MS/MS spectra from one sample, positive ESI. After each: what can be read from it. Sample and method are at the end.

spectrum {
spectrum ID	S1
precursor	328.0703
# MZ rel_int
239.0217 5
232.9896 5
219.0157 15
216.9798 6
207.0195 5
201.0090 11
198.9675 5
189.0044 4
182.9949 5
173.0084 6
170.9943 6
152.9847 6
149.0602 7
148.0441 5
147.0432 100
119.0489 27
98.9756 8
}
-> Likely calcium adduct ion: CaC13H17N2O4Na+. Retention time: 4.9 min.

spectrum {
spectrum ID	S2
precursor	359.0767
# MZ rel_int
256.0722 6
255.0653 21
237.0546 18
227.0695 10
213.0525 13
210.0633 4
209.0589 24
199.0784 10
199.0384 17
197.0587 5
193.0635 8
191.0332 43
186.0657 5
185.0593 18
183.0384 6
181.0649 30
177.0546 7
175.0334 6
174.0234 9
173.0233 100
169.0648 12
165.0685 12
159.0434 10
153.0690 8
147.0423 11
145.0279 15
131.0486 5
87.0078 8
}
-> Best ion formula, uncertain: C18H15O8+. Retention time: 4.8 min.
Peak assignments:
255.0653 C15H11O4+
237.0546 C15H9O3+
227.0695 C14H11O3+
209.0589 C14H9O2+
199.0384 C12H7O3+
197.0587 C13H9O2+
191.0332 C10H7O4+
185.0593 C12H9O2+
181.0649 C13H9O+
177.0546 C10H9O3+
169.0648 C12H9O+
159.0434 C10H7O2+
153.0690 C12H9+
145.0279 C9H5O2+
131.0486 C9H7O+
87.0078 C3H3O3+

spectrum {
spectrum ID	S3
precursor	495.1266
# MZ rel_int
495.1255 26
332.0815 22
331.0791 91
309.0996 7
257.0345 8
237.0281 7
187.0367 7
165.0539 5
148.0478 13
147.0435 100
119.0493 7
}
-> [M+Na]+ of C24H24O10; probably O=C(C=Cc1ccc(O)cc1)OCC1OC(OC(=O)C=Cc2ccc(O)cc2)C(O)C(O)C1O or a near isomer. Likely class: Cinnamic acids and derivatives. Retention time: 4.7 min.
Peak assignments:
495.1255 precursor
331.0791 C15H16NaO7+
187.0367 C9H8NaO3+
165.0539 C9H9O3+
147.0435 C9H7O2+
119.0493 C8H7O+
Candidates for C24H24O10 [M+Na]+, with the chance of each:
O=C(C=Cc1ccc(O)cc1)OC1OC(CO)C(O)C(OC(=O)C=Cc2ccc(O)cc2)C1O (in silico) (0.09)
O=C(C=Cc1ccc(O)cc1)OC1OC(CO)C(O)C(O)C1OC(=O)C=Cc1ccc(O)cc1 (in silico) (0.08)
O=C(C=Cc1ccc(O)cc1)OCC1OC(OC(=O)C=Cc2ccc(O)cc2)C(O)C(O)C1O (0.08)
O=C(C=Cc1ccc(O)cc1)OC1OC(CO)C(OC(=O)C=Cc2ccc(O)cc2)C(O)C1O (0.08)
O=CC(OC(=O)C=Cc1ccc(O)cc1)C(OC(=O)C=Cc1ccc(O)cc1)C(O)C(O)CO (0.04)
something else (0.63)

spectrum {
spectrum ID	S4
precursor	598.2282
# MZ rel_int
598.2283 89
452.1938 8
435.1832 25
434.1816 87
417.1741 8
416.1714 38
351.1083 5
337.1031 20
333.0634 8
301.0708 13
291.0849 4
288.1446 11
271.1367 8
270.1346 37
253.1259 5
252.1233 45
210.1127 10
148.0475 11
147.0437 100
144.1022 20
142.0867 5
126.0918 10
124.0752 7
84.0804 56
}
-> Ion C31H36NO11+, likely [M+H]+ of C31H35NO11; structure open. Retention time: 4.4 min.
Peak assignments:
598.2283 precursor
452.1938 C22H30NO9+
434.1816 C22H28NO8+
416.1714 C22H26NO7+
351.1083 C17H19O8+
301.0708 C16H13O6+
291.0849 C15H15O6+
288.1446 C13H22NO6+
270.1346 C13H20NO5+
252.1233 C13H18NO4+
210.1127 C11H16NO3+
147.0437 C9H7O2+
144.1022 C7H14NO2+
142.0867 C7H12NO2+
126.0918 C7H12NO+
124.0752 C7H10NO+
84.0804 C5H10N+

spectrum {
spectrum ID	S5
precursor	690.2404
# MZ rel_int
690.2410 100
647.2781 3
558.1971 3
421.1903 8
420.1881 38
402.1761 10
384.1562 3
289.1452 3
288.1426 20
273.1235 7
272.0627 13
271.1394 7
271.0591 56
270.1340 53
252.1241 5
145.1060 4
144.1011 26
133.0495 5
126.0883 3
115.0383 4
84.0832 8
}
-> Ion C33H40NO15+, likely [M+H]+ of C33H39NO15; structure open. Retention time: 4.1 min.
Peak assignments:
690.2410 precursor
558.1971 C28H32NO11+
420.1881 C18H30NO10+
402.1761 C18H28NO9+
288.1426 C13H22NO6+
271.0591 C15H11O5+
270.1340 C13H20NO5+
252.1241 C13H18NO4+
144.1011 C7H14NO2+
133.0495 C5H9O4+
115.0383 C5H7O3+

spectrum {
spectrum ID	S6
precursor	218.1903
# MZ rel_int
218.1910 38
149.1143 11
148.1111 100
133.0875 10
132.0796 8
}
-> Best ion formula, uncertain: C15H24N+. Retention time: 4.4 min.

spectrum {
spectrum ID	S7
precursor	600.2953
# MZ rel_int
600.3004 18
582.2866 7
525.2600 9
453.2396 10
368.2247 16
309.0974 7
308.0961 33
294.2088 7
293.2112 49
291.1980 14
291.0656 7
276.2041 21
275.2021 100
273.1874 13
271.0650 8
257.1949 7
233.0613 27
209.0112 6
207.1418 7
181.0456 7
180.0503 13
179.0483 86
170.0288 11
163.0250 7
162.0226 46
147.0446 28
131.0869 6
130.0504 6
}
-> Ion C28H46N3O9S+, likely [M+H]+ of C28H45N3O9S; structure open. Likely class: Carboxylic acids and derivatives. Retention time: 5.1 min.
Peak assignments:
600.3004 precursor
582.2866 C28H44N3O8S+ loss of H2O
368.2247 C20H34NO3S+
294.2088 C14H32NO3S+
293.2112 C18H29O3+
291.1980 C15H31O3S+
273.1874 C15H29O2S+
233.0613 C4H13N2O9+
209.0112 C6H9O6S+
207.1418 C10H23O2S+
181.0456 C4H9N2O6+
170.0288 C3H8NO7+
162.0226 C5H8NO3S+
147.0446 C9H7O2+
130.0504 C5H8NO3+

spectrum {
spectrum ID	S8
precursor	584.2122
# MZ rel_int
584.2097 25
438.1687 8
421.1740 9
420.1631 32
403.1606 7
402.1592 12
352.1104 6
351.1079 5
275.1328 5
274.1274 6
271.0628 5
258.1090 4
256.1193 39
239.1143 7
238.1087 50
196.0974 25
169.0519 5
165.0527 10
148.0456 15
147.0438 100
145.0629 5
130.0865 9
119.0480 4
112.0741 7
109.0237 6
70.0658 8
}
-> Ion C30H34NO11+, likely [M+H]+ of C30H33NO11; structure open. Retention time: 4.3 min.
Peak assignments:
584.2097 precursor
438.1687 C28H24NO4+
403.1606 C18H27O10+
351.1079 C17H19O8+
274.1274 C12H20NO6+
196.0974 C10H14NO3+
147.0438 C9H7O2+
130.0865 C6H12NO2+
70.0658 C4H8N+

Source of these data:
Source given for the study: food metagenome
MS platform: maXis
Study design: Untargeted metabolomics survey of many fruits, vegetables and herbs as part of the Global FoodOmics project. Each food item is extracted with ethanol and profiled by LC-MS/MS, with solvent blanks between samples.
Preparation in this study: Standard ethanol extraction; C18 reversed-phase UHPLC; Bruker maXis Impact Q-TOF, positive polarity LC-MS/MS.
This injection: material: curly parsley; extract: ethanol; method: C18 RP-UHPLC, positive mode LC-MS/MS, Bruker maXis Impact
Project: GFOP - Food - Plate2 fruit vegetable
